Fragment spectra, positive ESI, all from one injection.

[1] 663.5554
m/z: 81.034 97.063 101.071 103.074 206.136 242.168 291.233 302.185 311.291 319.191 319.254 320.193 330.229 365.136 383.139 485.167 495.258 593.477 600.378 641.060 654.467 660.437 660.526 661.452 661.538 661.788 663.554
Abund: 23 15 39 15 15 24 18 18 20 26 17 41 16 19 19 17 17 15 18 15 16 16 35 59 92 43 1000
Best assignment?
Fragments with one fitting formula: 101.071 C4H9N2O+, 81.034 C5H5O+. No formula scored well. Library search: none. Observed at 10.8 min.

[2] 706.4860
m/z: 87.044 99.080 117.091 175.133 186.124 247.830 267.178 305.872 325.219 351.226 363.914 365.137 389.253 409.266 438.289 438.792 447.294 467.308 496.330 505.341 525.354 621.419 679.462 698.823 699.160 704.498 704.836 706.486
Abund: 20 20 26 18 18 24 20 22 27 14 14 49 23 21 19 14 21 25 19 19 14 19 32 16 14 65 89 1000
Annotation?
Fragments with one fitting formula: 117.091 C6H13O2+, 87.044 C4H7O2+. No formula scored well. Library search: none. Observed at 10.6 min.

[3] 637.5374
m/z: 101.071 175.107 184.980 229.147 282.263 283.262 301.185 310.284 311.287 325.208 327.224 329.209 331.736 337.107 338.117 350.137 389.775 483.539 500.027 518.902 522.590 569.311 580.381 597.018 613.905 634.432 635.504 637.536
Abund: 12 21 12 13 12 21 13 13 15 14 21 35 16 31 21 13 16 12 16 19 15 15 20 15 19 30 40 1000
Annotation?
Reads as inorganic or metal-containing ion. A better scan would help confirm this. Observed at 10.8 min.

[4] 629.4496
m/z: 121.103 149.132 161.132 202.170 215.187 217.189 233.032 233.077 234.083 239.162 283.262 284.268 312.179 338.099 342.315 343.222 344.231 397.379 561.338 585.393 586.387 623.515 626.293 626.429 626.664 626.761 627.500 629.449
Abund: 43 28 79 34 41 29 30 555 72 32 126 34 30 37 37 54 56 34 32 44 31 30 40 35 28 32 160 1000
assignment: - [C11H17+] [C12H17+] - - - - [C8H13N2O6+] - - [C18H35O2+] - [C16H26NO5+] - [C24H40N+] [C17H31N2O5+] - [C24H49N2O2+] - - - - - - - - - [C37H61N2O6+ precursor]
What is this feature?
Ion formula probably C37H61N2O6+. A better scan would help confirm this. Observed at 10.7 min.

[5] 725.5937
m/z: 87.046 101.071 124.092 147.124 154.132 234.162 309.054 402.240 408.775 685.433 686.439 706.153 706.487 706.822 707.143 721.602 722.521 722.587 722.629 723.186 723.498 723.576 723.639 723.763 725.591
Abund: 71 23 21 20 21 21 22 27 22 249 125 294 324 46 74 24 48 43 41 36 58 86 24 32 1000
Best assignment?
Fragments with one fitting formula: 147.124 C5H15N4O+, 101.071 C4H9N2O+. No formula scored well. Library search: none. Observed at 10.6 min.

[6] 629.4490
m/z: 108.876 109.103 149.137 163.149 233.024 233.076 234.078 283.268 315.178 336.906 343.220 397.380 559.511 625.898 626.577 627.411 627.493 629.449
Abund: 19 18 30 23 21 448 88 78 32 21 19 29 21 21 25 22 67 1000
assignment: - - - - - [C8H13N2O6+] - - [C16H27O6+] - - - - - - - - [C37H61N2O6+ precursor]
Identity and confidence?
Ion formula probably C37H61N2O6+. A better scan would help confirm this. Observed at 10.8 min.

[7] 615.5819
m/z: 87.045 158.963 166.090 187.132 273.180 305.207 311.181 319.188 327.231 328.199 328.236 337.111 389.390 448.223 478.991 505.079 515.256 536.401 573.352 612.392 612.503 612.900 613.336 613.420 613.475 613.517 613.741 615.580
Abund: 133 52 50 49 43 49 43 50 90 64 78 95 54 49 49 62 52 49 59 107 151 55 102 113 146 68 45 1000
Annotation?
Ion formula probably C38H76N2NaO2+. Another ion of the same compound would help confirm this. Observed at 10.8 min.

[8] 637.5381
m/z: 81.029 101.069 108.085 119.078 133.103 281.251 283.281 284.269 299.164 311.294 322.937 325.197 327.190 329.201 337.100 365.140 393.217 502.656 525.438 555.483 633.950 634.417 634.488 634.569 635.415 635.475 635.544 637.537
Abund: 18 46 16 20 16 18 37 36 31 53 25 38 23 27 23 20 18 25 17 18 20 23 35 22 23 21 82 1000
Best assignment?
Reads as inorganic or metal-containing ion. A better scan would help confirm this. Observed at 10.7 min.

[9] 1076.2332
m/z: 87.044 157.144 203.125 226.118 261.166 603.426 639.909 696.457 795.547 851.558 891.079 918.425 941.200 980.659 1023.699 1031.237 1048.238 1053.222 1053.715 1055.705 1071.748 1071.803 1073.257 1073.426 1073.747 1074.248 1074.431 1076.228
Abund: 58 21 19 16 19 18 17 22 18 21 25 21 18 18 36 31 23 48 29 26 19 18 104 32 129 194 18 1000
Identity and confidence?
Precursor loses CO to 1048.238. Fragments with one fitting formula: 157.144 C7H17N4+, 87.044 C4H7O2+. No formula scored well. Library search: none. Observed at 10.7 min.

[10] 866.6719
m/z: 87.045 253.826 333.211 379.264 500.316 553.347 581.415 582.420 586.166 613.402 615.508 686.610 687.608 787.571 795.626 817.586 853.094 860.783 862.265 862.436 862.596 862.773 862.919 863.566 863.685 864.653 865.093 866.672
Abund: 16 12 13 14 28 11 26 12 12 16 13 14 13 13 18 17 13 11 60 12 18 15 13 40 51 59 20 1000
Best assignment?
Ion formula probably C48H93NNaO10+. Another ion of the same compound would help confirm this. Observed at 10.6 min.

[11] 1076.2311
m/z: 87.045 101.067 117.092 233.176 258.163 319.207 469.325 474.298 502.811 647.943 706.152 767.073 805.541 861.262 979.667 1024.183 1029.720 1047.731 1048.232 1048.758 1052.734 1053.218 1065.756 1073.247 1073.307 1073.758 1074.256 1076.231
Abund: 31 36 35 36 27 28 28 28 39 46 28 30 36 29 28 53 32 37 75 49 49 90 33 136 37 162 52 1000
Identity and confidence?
Precursor loses CO to 1048.232. Fragments with one fitting formula: 87.045 C4H7O2+. No formula scored well. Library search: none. Observed at 10.7 min.

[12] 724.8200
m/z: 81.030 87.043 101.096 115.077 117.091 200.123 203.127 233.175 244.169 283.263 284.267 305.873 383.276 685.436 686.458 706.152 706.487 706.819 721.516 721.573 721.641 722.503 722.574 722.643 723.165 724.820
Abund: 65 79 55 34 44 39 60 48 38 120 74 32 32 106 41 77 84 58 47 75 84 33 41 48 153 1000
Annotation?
Fragments with one fitting formula: 101.096 C6H13O+, 87.043 C4H7O2+. No formula scored well. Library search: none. Observed at 10.7 min.

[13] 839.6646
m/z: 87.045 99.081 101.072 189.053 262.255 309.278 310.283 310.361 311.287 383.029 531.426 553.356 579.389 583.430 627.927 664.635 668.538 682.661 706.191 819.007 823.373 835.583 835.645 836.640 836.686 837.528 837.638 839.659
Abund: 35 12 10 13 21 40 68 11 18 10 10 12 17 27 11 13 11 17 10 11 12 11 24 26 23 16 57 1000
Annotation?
Fragments with one fitting formula: 99.081 C6H11O+, 87.045 C4H7O2+. No formula scored well. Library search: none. Observed at 10.6 min.

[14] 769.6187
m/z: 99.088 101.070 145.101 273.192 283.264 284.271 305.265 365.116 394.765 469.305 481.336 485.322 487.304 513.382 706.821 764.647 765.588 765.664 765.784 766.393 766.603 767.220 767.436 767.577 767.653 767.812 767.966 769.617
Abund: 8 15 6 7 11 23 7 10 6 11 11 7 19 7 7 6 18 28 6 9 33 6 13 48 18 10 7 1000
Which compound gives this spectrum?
Fragments with one fitting formula: 145.101 C11H13+, 101.070 C4H9N2O+. No formula scored well. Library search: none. Observed at 10.6 min.

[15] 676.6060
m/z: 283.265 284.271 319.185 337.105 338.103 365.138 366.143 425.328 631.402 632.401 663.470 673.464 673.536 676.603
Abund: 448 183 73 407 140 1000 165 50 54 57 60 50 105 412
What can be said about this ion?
Ion formula probably C39H82NO7+. Observed at 10.8 min.

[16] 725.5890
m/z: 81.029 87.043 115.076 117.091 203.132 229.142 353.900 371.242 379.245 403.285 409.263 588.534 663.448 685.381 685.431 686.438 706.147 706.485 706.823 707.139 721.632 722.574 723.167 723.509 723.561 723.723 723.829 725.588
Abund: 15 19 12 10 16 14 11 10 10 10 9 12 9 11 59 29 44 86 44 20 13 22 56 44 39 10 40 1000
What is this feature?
Fragments with one fitting formula: 117.091 C6H13O2+, 115.076 C6H11O2+, 87.043 C4H7O2+. No formula scored well. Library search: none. Observed at 10.6 min.

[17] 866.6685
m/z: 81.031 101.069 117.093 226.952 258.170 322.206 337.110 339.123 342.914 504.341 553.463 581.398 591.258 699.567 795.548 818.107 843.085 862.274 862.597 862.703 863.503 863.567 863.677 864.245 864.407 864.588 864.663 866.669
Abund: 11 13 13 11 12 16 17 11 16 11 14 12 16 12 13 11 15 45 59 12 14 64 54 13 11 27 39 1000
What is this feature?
Ion formula probably C48H93NNaO10+. Another ion of the same compound would help confirm this. Observed at 10.6 min.

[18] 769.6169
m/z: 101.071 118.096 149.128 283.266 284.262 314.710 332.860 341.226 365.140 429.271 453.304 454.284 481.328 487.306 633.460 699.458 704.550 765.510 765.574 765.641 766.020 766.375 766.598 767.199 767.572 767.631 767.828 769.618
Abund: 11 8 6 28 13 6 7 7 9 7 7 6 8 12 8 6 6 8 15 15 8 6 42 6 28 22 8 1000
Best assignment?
Fragments with one fitting formula: 149.128 C6H17N2O2+, 101.071 C4H9N2O+. No formula scored well. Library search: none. Observed at 10.6 min.

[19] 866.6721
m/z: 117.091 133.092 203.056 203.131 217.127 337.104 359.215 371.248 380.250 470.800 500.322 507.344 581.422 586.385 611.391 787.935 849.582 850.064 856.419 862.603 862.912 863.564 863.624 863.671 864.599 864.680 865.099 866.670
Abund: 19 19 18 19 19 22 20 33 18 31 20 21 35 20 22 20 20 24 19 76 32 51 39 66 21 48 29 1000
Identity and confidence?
Ion formula probably C48H93NNaO10+. Another ion of the same compound would help confirm this. Observed at 10.6 min.

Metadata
Source: Homo sapiens
MS platform: maXis
Study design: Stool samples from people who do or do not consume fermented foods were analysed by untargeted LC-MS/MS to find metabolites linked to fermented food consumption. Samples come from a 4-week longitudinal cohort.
Material: feces
Study: Danone fermentation study
MassIVE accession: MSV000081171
